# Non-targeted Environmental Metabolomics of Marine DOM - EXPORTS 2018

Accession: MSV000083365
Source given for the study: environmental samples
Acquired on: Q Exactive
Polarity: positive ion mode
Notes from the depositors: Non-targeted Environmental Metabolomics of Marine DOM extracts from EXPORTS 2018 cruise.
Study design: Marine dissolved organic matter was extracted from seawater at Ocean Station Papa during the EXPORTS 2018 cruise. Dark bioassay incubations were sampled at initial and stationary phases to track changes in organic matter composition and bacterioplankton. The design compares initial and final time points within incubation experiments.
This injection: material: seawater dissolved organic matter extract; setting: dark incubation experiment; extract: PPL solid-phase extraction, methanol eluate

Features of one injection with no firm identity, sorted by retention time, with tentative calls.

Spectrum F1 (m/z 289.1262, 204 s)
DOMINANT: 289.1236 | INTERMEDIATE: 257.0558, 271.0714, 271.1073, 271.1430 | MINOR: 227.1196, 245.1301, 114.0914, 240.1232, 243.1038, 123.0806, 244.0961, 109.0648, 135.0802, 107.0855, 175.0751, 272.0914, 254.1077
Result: Fragments with one fitting formula: 135.0802 C9H11O+, 114.0914 C6H12NO+, 109.0648 C7H9O+, 107.0855 C8H11+.

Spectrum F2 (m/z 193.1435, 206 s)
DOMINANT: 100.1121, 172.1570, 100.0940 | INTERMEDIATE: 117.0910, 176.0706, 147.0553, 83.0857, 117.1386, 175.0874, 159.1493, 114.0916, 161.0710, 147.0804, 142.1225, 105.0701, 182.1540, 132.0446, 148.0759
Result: Composition C9H21O4+; not identified further. This scan alone may not settle the call. Some main peaks are unassigned, so the spectrum may be mixed.

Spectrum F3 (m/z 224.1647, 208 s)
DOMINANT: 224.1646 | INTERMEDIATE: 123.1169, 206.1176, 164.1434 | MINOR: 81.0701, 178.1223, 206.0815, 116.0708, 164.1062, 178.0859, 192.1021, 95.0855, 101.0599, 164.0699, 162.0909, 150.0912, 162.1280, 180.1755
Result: Tentative composition C13H22NO2+. (p = 0.89).
Peaks: 224.1646 C13H22NO2+ precursor | 180.1755 C12H22N+ | 178.1223 C11H16NO+ | 164.1434 C11H18N+ | 164.1062 C10H14NO+ | 162.1280 C11H16N+ | 162.0909 C10H12NO+ | 150.0912 C9H12NO+ | 123.1169 C9H15+ | 116.0708 C5H10NO2+ | 101.0599 C5H9O2+ | 95.0855 C7H11+ | 81.0701 C6H9+

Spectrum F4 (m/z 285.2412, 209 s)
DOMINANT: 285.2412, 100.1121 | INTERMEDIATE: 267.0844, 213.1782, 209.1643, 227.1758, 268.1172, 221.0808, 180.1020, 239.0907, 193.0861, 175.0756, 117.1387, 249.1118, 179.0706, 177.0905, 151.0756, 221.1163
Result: Not annotated.

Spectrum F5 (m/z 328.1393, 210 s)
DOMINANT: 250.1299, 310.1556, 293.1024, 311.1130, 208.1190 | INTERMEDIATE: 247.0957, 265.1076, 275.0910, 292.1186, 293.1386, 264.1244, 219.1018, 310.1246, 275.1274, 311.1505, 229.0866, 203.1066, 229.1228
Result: Composition C15H22NO7+; not identified further. (p = 1.00).
Peaks: 311.1130 C15H19O7+ | 293.1024 C15H17O6+ | 292.1186 C15H18NO5+ | 275.0910 C15H15O5+ | 265.1076 C14H17O5+ | 247.0957 C14H15O4+ | 229.0866 C14H13O3+ | 219.1018 C13H15O3+ | 208.1190 C8H18NO5+ | 203.1066 C13H15O2+

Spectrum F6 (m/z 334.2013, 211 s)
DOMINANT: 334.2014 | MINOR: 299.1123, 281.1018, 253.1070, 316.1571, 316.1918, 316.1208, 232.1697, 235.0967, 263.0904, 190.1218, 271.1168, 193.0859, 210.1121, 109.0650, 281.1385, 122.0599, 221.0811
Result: Tentative composition C19H28NO4+. This scan alone may not settle the call. (p = 0.83).
Peaks: 334.2014 C19H28NO4+ precursor | 316.1918 C19H26NO3+ | 235.0967 C13H15O4+ | 232.1697 C15H22NO+ | 221.0811 C12H13O4+ | 210.1121 C11H16NO3+ | 193.0859 C11H13O3+ | 190.1218 C12H16NO+ | 122.0599 C7H8NO+ | 109.0650 C7H9O+

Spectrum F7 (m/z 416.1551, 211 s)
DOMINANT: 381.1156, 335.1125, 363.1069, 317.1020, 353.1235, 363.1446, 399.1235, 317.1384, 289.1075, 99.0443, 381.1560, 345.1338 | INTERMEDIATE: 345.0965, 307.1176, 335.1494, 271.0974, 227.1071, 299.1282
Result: Likely formula C18H22O10 ([M+NH4]+, ion C18H26NO10+). (p = 0.98).
Peaks: 363.1069 C18H19O8+ | 353.1235 C17H21O8+ | 345.0965 C18H17O7+ | 335.1125 C17H19O7+ | 317.1020 C17H17O6+ | 307.1176 C16H19O6+ | 289.1075 C16H17O5+ | 271.0974 C16H15O4+ | 227.1071 C15H15O2+ | 99.0443 C5H7O2+

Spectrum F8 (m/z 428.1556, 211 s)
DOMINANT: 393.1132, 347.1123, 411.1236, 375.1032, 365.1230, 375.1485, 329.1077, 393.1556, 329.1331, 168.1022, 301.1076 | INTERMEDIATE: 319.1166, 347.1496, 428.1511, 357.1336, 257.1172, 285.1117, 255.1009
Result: Composition C19H26NO10+; not identified further. (p = 0.99).
Peaks: 428.1511 C19H26NO10+ precursor | 365.1230 C18H21O8+ | 347.1123 C18H19O7+ | 301.1076 C17H17O5+ | 285.1117 C17H17O4+ | 257.1172 C16H17O3+ | 255.1009 C16H15O3+ | 168.1022 C9H14NO2+

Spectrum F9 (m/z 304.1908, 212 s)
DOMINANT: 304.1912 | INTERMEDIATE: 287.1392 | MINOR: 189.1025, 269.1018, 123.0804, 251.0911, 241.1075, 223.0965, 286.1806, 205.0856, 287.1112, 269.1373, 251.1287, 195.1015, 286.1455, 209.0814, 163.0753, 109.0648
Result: Tentative composition C18H26NO3+.

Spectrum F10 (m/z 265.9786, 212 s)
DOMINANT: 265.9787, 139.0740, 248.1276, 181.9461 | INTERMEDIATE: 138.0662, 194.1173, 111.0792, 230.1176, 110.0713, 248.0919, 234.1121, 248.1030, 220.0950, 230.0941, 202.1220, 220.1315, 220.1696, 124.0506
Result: Unknown.

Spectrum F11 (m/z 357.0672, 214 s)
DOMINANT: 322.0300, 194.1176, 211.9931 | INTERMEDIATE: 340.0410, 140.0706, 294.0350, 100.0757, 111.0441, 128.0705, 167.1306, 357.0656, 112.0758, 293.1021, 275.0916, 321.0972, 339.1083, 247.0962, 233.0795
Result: Losses from the precursor: NH3 to 340.0410, H2O + NH3 to 322.0300. Candidate ion formulas, none certain: C14H18N2O5PS+, score 0.55; C15H18ClN2O4S+, score 0.37. The first would be C14H17N2O5PS as [M+H]+. If C14H18N2O5PS+: main product ions: 340.0410 C14H15NO5PS+, 322.0300 C14H13NO4PS+, 294.0350 C13H13NO3PS+, 194.1176 C11H16NO2+, 140.0706 C7H10NO2+, 128.0705 C6H10NO2+, 112.0758 C6H10NO+, 111.0441 C6H7O2+, 100.0757 C5H10NO+.

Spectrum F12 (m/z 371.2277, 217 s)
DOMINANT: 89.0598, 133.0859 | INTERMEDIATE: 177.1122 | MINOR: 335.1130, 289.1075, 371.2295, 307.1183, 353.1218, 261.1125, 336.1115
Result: Tentatively Octaethylene glycol, OCCOCCOCCOCCOCCOCCOCCOCCO (C16H34O9, [M+H]+). (p = 0.64).
Structure candidates for C16H34O9 [M+H]+, most likely first: Octaethylene glycol, OCCOCCOCCOCCOCCOCCOCCOCCO 0.64 | not listed 0.36
Peaks: 371.2295 C16H35O9+ precursor | 177.1122 C8H17O4+ | 133.0859 C6H13O3+ | 89.0598 C4H9O2+

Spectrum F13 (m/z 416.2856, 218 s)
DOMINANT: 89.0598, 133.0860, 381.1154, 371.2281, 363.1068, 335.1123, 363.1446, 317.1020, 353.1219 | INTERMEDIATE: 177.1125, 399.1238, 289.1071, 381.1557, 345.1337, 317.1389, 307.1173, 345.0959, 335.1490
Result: Tentative composition C18H42NO9+. This scan alone may not settle the call. Some main peaks are unassigned, so the spectrum may be mixed.

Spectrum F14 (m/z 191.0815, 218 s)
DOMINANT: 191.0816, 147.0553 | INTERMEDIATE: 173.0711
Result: Tentative composition C10H11N2O2+. (p = 0.74).
Peaks: 191.0816 C10H11N2O2+ precursor | 173.0711 C10H9N2O+ | 147.0553 C8H7N2O+

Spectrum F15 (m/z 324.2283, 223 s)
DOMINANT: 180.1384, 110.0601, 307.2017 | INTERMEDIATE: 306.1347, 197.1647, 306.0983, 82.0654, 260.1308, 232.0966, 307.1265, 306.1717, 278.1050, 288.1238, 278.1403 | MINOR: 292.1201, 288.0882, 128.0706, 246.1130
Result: Losses from the precursor: NH3 to 307.2017. Candidate ion formulas, none certain: C17H30N3O3+, score 0.98. The first would be C17H29N3O3 as [M+H]+. If C17H30N3O3+: assigned ions: 307.2017 C17H27N2O3+, 197.1647 C11H21N2O+, 180.1384 C11H18NO+, 128.0706 C6H10NO2+, 110.0601 C6H8NO+, 82.0654 C5H8N+.

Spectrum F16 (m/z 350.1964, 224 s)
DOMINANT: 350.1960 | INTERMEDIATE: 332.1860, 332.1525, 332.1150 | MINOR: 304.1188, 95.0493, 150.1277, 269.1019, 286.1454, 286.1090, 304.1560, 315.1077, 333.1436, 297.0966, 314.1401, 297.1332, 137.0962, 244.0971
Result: Tentative composition C19H28NO5+. This scan alone may not settle the call.

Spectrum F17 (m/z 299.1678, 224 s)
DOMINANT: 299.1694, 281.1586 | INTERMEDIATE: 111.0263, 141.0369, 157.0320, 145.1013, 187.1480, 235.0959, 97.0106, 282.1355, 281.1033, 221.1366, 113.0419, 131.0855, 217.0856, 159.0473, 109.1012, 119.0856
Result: Fragments with one fitting formula: 119.0856 C9H11+, 109.1012 C8H13+.

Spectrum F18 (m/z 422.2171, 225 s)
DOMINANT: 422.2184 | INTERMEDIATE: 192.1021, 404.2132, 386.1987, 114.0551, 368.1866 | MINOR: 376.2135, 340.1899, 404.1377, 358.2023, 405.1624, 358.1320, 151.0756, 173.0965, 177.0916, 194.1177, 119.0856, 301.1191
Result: Tentative composition C22H32NO7+. (p = 0.62).
Peaks: 422.2184 C22H32NO7+ precursor | 368.1866 C22H26NO4+ | 358.2023 C21H28NO4+ | 194.1177 C11H16NO2+ | 192.1021 C11H14NO2+ | 177.0916 C11H13O2+ | 173.0965 C12H13O+ | 151.0756 C9H11O2+ | 119.0856 C9H11+ | 114.0551 C5H8NO2+

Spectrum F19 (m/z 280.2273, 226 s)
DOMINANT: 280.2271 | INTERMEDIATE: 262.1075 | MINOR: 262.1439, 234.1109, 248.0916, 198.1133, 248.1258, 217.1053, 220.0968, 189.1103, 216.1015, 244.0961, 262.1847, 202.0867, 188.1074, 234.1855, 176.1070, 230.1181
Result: Tentative composition C17H30NO2+. The call may need more than this one scan.

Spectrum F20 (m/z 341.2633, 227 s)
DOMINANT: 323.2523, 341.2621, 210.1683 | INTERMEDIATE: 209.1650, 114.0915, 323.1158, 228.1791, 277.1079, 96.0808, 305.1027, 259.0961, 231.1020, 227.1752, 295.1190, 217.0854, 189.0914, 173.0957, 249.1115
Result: Tentative composition C18H34N3O3+. What was isolated is the M+1 isotope of that ion.

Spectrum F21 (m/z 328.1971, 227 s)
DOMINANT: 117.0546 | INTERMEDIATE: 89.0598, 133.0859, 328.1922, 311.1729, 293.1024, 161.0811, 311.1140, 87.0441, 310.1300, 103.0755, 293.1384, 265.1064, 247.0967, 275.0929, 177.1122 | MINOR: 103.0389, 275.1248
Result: [M+NH4]+ of C13H26O8; a weak lead is COC(=O)COCCOCCOCCOCCOCCO or something close to it. (p = 0.52).
Structure candidates for C13H26O8 [M+NH4]+, most likely first: COC(=O)COCCOCCOCCOCCOCCO 0.24 | not listed 0.76
Peaks: 177.1122 C8H17O4+ | 161.0811 C7H13O4+ | 133.0859 C6H13O3+ | 117.0546 C5H9O3+ | 103.0755 C5H11O2+ | 103.0389 C4H7O3+ | 89.0598 C4H9O2+ | 87.0441 C4H7O2+

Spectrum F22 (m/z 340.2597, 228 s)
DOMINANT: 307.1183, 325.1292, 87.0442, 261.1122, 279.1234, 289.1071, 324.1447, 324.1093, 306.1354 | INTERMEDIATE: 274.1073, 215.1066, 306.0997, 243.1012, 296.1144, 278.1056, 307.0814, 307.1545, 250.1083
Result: Composition C18H34N3O3+; not identified further. This scan alone may not settle the call. Some main peaks are unassigned, so the spectrum may be mixed.

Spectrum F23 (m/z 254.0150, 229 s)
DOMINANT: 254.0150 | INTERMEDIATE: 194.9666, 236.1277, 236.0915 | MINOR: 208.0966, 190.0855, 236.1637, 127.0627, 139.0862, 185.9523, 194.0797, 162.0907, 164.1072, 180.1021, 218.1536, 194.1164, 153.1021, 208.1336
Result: Losses from the precursor: C5H8 to 185.9523.

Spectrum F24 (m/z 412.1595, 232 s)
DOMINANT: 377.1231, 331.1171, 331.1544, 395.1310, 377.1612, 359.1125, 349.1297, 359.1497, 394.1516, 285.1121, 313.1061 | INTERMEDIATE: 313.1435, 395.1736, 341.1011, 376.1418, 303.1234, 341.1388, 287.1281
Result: Likely formula C19H22O9 ([M+NH4]+, ion C19H26NO9+).

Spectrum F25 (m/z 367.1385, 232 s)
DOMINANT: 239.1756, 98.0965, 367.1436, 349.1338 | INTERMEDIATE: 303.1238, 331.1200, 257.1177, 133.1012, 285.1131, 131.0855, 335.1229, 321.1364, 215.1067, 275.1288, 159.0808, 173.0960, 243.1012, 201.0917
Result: Fragments with one fitting formula: 133.1012 C10H13+, 131.0855 C10H11+, 98.0965 C6H12N+.
